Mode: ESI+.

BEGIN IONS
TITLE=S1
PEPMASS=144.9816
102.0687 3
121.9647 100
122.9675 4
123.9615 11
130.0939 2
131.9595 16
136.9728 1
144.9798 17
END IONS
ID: Reads as inorganic or metal-containing ion. Confidence 0.80. Retention 523 s.

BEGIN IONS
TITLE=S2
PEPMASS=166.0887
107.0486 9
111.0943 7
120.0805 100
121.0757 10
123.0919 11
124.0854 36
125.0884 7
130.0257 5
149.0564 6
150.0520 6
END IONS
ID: Unassigned. Retention 502 s.

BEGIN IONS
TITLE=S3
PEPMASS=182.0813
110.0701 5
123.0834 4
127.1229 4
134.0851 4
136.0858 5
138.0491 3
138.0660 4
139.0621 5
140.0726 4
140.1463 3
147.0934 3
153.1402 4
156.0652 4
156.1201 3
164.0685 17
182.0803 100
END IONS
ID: Best ion formula, uncertain: C9H12NO3+. Retention 510 s.

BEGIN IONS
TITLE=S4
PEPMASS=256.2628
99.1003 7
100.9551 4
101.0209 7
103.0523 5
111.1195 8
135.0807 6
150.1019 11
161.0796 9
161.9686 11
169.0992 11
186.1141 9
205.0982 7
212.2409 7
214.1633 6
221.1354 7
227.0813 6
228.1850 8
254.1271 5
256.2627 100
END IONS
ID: Best ion formula, uncertain: C16H34NO+. This scan alone may not settle the call. Retention 540 s.

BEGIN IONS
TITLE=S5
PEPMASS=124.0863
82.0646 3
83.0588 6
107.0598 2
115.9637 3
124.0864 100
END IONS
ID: The ion is C6H10N3+. Retention 542 s.

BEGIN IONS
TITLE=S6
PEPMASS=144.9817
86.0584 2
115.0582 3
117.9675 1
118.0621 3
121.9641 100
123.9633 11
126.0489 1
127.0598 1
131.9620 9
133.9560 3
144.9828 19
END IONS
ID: Reads as inorganic or metal-containing ion. Confidence 0.80. Retention 522 s.

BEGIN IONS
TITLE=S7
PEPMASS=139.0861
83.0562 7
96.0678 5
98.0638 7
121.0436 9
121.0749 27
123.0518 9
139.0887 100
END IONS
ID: Neutral losses: H2O to 121.0749. By mass alone: 121.0749 C7H9N2+. Retention 538 s.

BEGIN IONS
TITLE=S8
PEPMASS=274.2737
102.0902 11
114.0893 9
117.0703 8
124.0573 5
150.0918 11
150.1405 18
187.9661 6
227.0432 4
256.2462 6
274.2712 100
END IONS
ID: Best ion formula, uncertain: C16H36NO2+. Retention 507 s.

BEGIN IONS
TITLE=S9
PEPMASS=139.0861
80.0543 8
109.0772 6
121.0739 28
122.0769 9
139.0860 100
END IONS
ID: Best ion formula, uncertain: C7H11N2O+. Retention 538 s.

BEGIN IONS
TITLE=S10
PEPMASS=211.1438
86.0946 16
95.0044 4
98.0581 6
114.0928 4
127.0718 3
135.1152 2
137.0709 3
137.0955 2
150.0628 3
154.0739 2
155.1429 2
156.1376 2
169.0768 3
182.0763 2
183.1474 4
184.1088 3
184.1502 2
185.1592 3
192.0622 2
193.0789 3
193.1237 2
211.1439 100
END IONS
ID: C11H19N2O2+; most likely C11H18N2O2 as [M+H]+. No structure assigned. Retention 551 s.

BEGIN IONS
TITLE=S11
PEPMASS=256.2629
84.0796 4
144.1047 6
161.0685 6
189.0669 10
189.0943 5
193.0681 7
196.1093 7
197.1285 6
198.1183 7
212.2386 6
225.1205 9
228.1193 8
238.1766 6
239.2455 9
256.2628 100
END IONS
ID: Best ion formula, uncertain: C16H34NO+. This scan alone may not settle the call. Retention 536 s.

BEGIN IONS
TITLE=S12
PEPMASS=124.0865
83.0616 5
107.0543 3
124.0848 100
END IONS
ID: The ion is C6H10N3+. This scan alone may not settle the call. Retention 515 s.

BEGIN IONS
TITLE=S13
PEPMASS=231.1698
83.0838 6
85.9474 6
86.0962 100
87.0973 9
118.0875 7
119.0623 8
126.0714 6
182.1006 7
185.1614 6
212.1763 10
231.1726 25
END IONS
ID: C11H23N2O3+; most likely C11H22N2O3 as [M+H]+. No structure assigned. This scan alone may not settle the call. Confidence 0.89. Retention 541 s.
Peak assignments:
- 86.0962 C5H12N+
Possible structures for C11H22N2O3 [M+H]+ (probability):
- 15% Leucylvaline, CC(C)CC(N)C(=O)NC(C(=O)O)C(C)C
- 13% H-Ile-Val-OH, CCC(C)C(N)C(=O)NC(C(=O)O)C(C)C
- 72% something else

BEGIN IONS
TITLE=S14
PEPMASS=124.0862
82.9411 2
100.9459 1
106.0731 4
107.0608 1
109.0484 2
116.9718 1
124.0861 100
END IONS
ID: The ion is C6H10N3+. This scan alone may not settle the call. Retention 539 s.

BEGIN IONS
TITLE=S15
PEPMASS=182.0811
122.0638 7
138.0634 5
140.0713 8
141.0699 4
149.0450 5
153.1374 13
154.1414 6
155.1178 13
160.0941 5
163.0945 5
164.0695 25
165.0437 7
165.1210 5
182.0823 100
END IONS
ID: Neutral losses: H2O to 164.0695. Retention 544 s.

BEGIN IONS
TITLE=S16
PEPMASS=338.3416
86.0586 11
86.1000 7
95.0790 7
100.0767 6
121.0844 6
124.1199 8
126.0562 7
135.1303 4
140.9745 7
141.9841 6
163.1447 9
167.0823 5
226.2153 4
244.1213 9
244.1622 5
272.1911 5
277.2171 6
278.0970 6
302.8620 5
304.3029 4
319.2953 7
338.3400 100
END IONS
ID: Best ion formula, uncertain: C22H44NO+. This scan alone may not settle the call. Retention 499 s.

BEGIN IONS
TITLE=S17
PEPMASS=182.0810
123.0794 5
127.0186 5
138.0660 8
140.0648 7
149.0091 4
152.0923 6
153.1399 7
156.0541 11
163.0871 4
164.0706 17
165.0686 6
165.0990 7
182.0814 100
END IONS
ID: Best ion formula, uncertain: C9H12NO3+. Retention 508 s.

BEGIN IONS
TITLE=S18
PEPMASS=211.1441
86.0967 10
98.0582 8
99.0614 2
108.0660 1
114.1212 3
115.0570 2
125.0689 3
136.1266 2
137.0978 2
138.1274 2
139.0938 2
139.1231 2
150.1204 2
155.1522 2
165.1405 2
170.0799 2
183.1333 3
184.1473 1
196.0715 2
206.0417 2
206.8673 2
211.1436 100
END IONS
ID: C11H19N2O2+; most likely C11H18N2O2 as [M+H]+. No structure assigned. Retention 550 s.

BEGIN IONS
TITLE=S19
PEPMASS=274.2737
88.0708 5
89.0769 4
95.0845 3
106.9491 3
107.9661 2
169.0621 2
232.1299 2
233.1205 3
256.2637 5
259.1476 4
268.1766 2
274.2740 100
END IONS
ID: Best ion formula, uncertain: C16H36NO2+. Retention 540 s.

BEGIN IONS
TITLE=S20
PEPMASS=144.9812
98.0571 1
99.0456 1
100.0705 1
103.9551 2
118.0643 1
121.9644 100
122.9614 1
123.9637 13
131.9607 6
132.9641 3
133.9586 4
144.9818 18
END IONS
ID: Reads as inorganic or metal-containing ion. Confidence 0.80. Retention 521 s.

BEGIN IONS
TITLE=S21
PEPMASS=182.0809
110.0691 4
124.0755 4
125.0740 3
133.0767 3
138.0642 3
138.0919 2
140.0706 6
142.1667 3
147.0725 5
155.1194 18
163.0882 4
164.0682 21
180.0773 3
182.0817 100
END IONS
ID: Neutral losses: H2O to 164.0682, C2H2O to 140.0706. By mass alone: 124.0755 C7H10NO+. Retention 509 s.

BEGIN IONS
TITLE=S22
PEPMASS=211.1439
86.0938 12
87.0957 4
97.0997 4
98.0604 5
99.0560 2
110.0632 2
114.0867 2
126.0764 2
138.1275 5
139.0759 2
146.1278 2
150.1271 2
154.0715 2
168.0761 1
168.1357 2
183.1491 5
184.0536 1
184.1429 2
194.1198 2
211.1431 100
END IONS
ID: The ion is C11H19N2O2+. Retention 500 s.

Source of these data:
Organism: Escherichia coli
Acquired on: maXis 4G
Preparation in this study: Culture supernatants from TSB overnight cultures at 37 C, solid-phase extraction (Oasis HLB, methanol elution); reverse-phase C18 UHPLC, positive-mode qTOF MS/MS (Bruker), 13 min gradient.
Sample metadata: extract: solid-phase extraction, methanol eluate; medium: tryptic soy broth; material: culture supernatant
Data set: AMG Bloom Attack
